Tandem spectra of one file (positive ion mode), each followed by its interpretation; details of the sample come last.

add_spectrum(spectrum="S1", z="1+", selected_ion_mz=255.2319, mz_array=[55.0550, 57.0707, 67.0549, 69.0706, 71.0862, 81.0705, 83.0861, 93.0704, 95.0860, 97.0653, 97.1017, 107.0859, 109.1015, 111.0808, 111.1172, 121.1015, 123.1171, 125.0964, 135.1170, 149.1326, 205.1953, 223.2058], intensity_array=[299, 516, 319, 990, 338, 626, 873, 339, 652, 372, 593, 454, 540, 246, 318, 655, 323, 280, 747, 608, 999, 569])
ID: Likely formula C16H30O2 ([M+H]+, ion C16H31O2+). Class: Fatty Acyls. RT 10.6 min.
Peaks:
  223.2058 C15H27O+
  205.1953 C15H25+
  135.1170 C10H15+
  125.0964 C8H13O+
  123.1171 C9H15+
  121.1015 C9H13+
  111.1172 C8H15+
  111.0808 C7H11O+
  109.1015 C8H13+
  107.0859 C8H11+
  97.1017 C7H13+
  97.0653 C6H9O+
  95.0860 C7H11+
  93.0704 C7H9+
  83.0861 C6H11+
  81.0705 C6H9+
  71.0862 C5H11+
  69.0706 C5H9+
  67.0549 C5H7+
  57.0707 C4H9+
  55.0550 C4H7+
Candidates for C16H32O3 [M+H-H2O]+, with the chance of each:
  methyl 10-hydroxypentadecanoate, CCCCCC(O)CCCCCCCCC(=O)OC (0.06)
  methyl 8-hydroxypentadecanoate, CCCCCCCC(O)CCCCCCC(=O)OC (0.05)
  methyl 7-hydroxypentadecanoate, CCCCCCCCC(O)CCCCCC(=O)OC (0.05)
  methyl 9-hydroxypentadecanoate, CCCCCCC(O)CCCCCCCC(=O)OC (0.05)
  something else (0.79)

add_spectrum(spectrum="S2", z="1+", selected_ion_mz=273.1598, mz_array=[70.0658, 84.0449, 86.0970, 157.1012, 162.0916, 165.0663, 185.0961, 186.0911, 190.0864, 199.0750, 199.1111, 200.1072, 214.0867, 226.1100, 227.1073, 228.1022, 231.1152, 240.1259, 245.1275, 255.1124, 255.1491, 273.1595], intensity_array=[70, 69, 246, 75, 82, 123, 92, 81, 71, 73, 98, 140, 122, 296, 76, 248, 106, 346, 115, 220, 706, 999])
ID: Best ion formula, uncertain: C16H21N2O2+. RT 3.4 min.
Peaks:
  273.1595 C16H21N2O2+ precursor
  255.1491 C16H19N2O+
  240.1259 C15H16N2O+•
  228.1022 C14H14NO2+
  227.1073 C15H15O2+
  226.1100 C14H14N2O+•
  214.0867 C13H12NO2+
  200.1072 C13H14NO+
  190.0864 C11H12NO2+
  186.0911 C12H12NO+
  185.0961 C13H13O+
  165.0663 C8H9N2O2+
  162.0916 C10H12NO+
  157.1012 C12H13+
  86.0970 C5H12N+
  84.0449 C4H6NO+
  70.0658 C4H8N+

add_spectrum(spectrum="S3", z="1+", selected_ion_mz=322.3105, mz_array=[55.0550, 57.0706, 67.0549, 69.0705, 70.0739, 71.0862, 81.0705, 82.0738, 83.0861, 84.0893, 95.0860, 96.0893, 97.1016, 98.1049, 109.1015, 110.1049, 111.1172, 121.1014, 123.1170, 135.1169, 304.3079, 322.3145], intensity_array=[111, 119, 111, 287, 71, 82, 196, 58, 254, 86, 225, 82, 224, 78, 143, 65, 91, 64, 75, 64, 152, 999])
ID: Candidate ion formulas, none certain: C21H40NO+, score 0.77. Top candidate: [M+H]+ of C21H39NO. Under C21H40NO+: main product ions: 135.1169 C10H15+, 123.1170 C9H15+, 121.1014 C9H13+, 111.1172 C8H15+, 109.1015 C8H13+, 97.1016 C7H13+, 95.0860 C7H11+, 83.0861 C6H11+, 81.0705 C6H9+, 71.0862 C5H11+, 69.0705 C5H9+, 67.0549 C5H7+, 57.0706 C4H9+, 55.0550 C4H7+. RT 12.0 min.

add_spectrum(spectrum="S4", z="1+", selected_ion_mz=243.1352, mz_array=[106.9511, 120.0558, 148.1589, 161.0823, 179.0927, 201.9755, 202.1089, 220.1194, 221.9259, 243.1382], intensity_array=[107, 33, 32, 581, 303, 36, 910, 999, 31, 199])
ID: Ion formula C12H15N6+; adduct and structure open. Another ion of the same compound would help confirm this. RT 15.0 min.
Peaks:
  243.1382 C12H15N6+ precursor
  202.1089 C10H12N5+
  161.0823 C8H9N4+

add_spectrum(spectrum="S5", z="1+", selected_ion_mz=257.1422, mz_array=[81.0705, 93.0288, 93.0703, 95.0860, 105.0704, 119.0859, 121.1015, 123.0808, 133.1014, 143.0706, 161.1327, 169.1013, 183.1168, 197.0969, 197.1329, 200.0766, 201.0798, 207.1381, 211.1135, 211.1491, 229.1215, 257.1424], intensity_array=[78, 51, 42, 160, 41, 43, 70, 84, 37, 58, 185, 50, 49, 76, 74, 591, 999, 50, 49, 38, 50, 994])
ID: Losses from the precursor: C4H8 to 201.0798. Fragments with one fitting formula: 161.1327 C12H17+, 123.0808 C8H11O+, 121.1015 C9H13+, 95.0860 C7H11+, 81.0705 C6H9+. RT 7.6 min.

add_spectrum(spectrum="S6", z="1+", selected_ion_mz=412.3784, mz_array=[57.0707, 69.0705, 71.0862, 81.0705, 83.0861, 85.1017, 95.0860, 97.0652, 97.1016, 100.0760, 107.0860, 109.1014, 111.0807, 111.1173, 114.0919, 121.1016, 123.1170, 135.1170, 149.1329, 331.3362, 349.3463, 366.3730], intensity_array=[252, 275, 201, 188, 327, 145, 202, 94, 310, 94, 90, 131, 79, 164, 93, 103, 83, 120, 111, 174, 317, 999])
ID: Ion formula C25H50NO3+; adduct and structure open. Class: Fatty Acyls. RT 12.6 min.
Peaks:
  331.3362 C24H43+
  149.1329 C11H17+
  135.1170 C10H15+
  123.1170 C9H15+
  121.1016 C9H13+
  114.0919 C6H12NO+
  111.1173 C8H15+
  111.0807 C7H11O+
  109.1014 C8H13+
  107.0860 C8H11+
  100.0760 C5H10NO+
  97.1016 C7H13+
  97.0652 C6H9O+
  95.0860 C7H11+
  85.1017 C6H13+
  83.0861 C6H11+
  81.0705 C6H9+
  71.0862 C5H11+
  69.0705 C5H9+
  57.0707 C4H9+

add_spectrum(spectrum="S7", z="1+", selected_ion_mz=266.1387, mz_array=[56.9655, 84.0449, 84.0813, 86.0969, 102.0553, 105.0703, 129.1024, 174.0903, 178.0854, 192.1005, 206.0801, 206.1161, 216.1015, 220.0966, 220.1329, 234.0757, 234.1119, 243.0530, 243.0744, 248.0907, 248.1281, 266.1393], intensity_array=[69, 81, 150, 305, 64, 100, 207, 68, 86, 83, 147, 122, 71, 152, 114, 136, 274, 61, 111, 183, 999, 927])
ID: Ion formula C14H20NO4+; adduct and structure open. A better scan would help confirm this. RT 3.9 min.
Peaks:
  266.1393 C14H20NO4+ precursor
  248.1281 C14H18NO3+
  220.0966 C12H14NO3+
  105.0703 C8H9+
  102.0553 C4H8NO2+
  86.0969 C5H12N+
  84.0813 C5H10N+
  84.0449 C4H6NO+

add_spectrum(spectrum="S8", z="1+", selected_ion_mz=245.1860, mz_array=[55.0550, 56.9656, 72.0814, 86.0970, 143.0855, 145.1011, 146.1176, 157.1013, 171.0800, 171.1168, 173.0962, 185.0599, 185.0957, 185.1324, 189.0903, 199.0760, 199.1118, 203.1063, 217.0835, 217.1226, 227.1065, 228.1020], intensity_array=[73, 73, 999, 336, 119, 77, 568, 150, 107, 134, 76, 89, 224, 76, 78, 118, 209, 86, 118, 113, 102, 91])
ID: Likely formula C12H24N2O3 ([M+H]+, ion C12H25N2O3+). Class: Carboxylic acids and derivatives. A better scan would help confirm this. RT 4.4 min.
Peaks:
  146.1176 C7H16NO2+
  145.1011 C11H13+
  86.0970 C5H12N+
  72.0814 C4H10N+
  55.0550 C4H7+

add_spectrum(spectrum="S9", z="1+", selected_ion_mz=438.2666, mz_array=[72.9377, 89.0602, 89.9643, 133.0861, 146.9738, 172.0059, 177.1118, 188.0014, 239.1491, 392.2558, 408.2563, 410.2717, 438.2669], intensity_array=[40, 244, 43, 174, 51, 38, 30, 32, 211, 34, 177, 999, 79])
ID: Losses from the precursor: CH2O to 408.2563. Fragments with one fitting formula: 133.0861 C6H13O3+, 89.0602 C4H9O2+. Commonly read as 133.0861 (polyethylene glycol unit), 89.0602 (polyethylene glycol unit), though other structures fit. RT 12.0 min.

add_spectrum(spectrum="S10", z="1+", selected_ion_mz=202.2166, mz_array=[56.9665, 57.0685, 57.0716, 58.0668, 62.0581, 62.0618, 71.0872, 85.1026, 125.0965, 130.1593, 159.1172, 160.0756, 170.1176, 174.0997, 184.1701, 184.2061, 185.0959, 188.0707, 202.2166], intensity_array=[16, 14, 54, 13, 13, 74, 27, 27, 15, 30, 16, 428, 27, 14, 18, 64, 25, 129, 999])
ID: Best ion formula, uncertain: C12H28NO+. RT 7.2 min.

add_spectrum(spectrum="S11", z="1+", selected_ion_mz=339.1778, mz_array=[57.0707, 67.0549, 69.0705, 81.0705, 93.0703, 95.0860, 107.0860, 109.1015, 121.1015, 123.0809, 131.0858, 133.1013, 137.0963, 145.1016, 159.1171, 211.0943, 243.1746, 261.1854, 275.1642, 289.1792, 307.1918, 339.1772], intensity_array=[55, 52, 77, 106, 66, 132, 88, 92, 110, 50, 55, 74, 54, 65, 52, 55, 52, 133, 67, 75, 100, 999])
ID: Ion formula C16H28NaO6+; adduct and structure open. Another ion of the same compound would help confirm this. RT 9.8 min.
Peaks:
  339.1772 C16H28NaO6+ precursor
  211.0943 C9H16NaO4+
  159.1171 C12H15+
  145.1016 C11H13+
  137.0963 C9H13O+
  133.1013 C10H13+
  131.0858 C10H11+
  123.0809 C8H11O+
  121.1015 C9H13+
  109.1015 C8H13+
  107.0860 C8H11+
  95.0860 C7H11+
  93.0703 C7H9+
  81.0705 C6H9+
  69.0705 C5H9+
  67.0549 C5H7+
  57.0707 C4H9+

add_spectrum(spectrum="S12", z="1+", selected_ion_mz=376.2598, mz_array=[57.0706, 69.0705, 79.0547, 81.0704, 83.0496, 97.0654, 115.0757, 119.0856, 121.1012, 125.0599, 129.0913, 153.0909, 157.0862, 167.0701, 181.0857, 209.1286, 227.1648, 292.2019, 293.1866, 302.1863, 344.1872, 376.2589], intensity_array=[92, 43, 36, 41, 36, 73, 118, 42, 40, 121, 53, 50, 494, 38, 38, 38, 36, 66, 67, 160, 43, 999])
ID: Likely formula C21H33N3O3 ([M+H]+, ion C21H34N3O3+). RT 9.2 min.
Peaks:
  376.2589 C21H34N3O3+ precursor
  302.1863 C17H24N3O2+
  293.1866 C16H25N2O3+
  292.2019 C16H26N3O2+
  227.1648 C13H23O3+
  209.1286 C11H17N2O2+
  181.0857 C10H13O3+
  167.0701 C9H11O3+
  157.0862 C8H13O3+
  153.0909 C9H13O2+
  129.0913 C7H13O2+
  125.0599 C7H9O2+
  121.1012 C9H13+
  119.0856 C9H11+
  115.0757 C6H11O2+
  97.0654 C6H9O+
  83.0496 C5H7O+
  81.0704 C6H9+
  79.0547 C6H7+
  69.0705 C5H9+
  57.0706 C4H9+
Candidates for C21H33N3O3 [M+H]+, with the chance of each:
  CC(C)(C)C(=O)Nc1cc(NC(=O)C(C)(C)C)cc(NC(=O)C(C)(C)C)c1 (0.27)
  something else (0.73)

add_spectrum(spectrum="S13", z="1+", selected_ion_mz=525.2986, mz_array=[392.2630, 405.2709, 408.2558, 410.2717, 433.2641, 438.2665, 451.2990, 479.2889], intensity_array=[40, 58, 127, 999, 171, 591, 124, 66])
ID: Losses from the precursor: C2H2O3 to 451.2990. Candidate ion formulas, none certain: C27H45N2O6S+, score 0.13. RT 12.0 min.

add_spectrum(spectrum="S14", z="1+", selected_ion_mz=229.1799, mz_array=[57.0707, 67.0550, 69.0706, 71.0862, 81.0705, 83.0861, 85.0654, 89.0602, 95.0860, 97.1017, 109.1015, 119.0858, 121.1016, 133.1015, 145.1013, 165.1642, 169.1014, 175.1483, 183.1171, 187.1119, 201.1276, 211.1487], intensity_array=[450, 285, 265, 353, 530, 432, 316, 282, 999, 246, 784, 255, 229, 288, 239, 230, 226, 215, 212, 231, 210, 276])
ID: Likely formula C13H24O3 ([M+H]+, ion C13H25O3+). RT 10.3 min.
Peaks:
  175.1483 C13H19+
  165.1642 C12H21+
  145.1013 C11H13+
  133.1015 C10H13+
  121.1016 C9H13+
  119.0858 C9H11+
  109.1015 C8H13+
  97.1017 C7H13+
  95.0860 C7H11+
  85.0654 C5H9O+
  83.0861 C6H11+
  81.0705 C6H9+
  71.0862 C5H11+
  69.0706 C5H9+
  67.0550 C5H7+
  57.0707 C4H9+

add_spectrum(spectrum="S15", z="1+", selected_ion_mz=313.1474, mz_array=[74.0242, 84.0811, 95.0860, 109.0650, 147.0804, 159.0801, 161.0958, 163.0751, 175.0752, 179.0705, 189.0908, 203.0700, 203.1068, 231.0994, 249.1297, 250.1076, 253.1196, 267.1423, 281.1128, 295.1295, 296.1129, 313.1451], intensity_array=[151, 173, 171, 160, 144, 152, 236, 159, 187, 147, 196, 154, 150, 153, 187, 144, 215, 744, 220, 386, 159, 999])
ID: Likely formula C15H21NO6 ([M+H]+, ion C15H22NO6+). The selected precursor is its M+1 isotope peak. RT 3.5 min.

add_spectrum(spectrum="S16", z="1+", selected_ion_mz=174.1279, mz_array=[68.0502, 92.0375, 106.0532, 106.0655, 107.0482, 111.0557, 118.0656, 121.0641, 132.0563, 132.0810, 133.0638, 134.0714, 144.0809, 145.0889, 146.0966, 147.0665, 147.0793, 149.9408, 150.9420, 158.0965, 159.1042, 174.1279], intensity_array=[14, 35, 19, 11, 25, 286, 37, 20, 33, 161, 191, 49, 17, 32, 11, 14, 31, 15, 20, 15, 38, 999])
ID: Likely formula C12H15N ([M+H]+, ion C12H16N+). RT 12.4 min.

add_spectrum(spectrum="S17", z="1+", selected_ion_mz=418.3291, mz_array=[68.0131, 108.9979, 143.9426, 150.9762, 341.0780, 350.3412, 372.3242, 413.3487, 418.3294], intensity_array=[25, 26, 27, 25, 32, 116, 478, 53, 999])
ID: Best ion formula, uncertain: C24H45NNaO3+. RT 15.0 min.
Peaks:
  418.3294 C24H45NNaO3+ precursor
  372.3242 C23H43NNaO+
  68.0131 C3H2NO+

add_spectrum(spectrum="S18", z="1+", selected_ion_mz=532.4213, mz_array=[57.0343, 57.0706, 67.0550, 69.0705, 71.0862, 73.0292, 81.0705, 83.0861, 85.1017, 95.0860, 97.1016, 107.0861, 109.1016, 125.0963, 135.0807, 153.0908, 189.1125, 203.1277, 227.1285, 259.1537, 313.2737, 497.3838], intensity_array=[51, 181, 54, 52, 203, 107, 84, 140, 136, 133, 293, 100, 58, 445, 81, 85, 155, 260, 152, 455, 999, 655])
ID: Ion formula C29H58NO7+; adduct and structure open. Class: Glycerolipids. RT 12.6 min.
Peaks:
  497.3838 C29H53O6+
  227.1285 C12H19O4+
  203.1277 C10H19O4+
  189.1125 C9H17O4+
  153.0908 C9H13O2+
  135.0807 C9H11O+
  125.0963 C8H13O+
  109.1016 C8H13+
  107.0861 C8H11+
  97.1016 C7H13+
  95.0860 C7H11+
  85.1017 C6H13+
  83.0861 C6H11+
  81.0705 C6H9+
  73.0292 C3H5O2+
  71.0862 C5H11+
  69.0705 C5H9+
  67.0550 C5H7+
  57.0706 C4H9+
  57.0343 C3H5O+

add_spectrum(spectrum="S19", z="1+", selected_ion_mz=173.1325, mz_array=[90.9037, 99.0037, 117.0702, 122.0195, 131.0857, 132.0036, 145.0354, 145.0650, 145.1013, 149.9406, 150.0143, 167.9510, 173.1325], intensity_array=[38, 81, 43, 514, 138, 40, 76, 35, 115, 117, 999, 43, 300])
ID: Ion formula C13H17+; adduct and structure open. A better scan would help confirm this. Much of the strong signal is not assigned to this ion. RT 8.9 min.

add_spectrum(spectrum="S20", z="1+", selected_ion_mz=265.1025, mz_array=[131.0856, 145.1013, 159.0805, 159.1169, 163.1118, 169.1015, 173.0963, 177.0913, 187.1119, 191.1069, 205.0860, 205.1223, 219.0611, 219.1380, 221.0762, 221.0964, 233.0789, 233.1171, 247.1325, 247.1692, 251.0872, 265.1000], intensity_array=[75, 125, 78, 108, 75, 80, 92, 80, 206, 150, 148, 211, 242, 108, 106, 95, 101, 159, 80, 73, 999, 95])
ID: Losses from the precursor: C2H6O to 219.0611. Fragments with one fitting formula: 173.0963 C12H13O+, 169.1015 C13H13+, 163.1118 C11H15O+, 159.1169 C12H15+, 159.0805 C11H11O+, 145.1013 C11H13+, 131.0856 C10H11+. RT 8.1 min.

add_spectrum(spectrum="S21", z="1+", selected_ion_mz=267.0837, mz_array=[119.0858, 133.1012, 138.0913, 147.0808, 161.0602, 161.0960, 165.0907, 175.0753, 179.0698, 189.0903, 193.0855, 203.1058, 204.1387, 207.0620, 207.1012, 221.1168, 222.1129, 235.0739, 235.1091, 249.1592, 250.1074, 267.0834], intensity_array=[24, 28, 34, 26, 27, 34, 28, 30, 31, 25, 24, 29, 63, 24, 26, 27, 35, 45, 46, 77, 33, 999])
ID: Ion formula C11H16NaO6+; adduct and structure open. Another ion of the same compound would help confirm this. RT 3.9 min.

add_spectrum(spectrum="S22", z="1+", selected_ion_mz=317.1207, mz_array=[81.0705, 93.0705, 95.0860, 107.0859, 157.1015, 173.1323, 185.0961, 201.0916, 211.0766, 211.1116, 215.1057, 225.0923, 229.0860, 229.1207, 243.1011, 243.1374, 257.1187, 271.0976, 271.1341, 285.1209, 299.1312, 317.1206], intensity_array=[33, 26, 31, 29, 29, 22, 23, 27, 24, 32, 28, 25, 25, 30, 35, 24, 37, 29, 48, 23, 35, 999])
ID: Likely calcium adduct ion: CaC12H25N2O3S+. RT 4.5 min.

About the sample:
Source given for the study: environmental samples
Study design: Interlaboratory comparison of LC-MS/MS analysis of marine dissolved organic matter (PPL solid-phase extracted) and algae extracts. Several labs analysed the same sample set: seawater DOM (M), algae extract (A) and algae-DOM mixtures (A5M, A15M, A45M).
Material: algae extract 5% in marine DOM
Extract: PPL solid-phase extraction
Method: laboratory 7
Study: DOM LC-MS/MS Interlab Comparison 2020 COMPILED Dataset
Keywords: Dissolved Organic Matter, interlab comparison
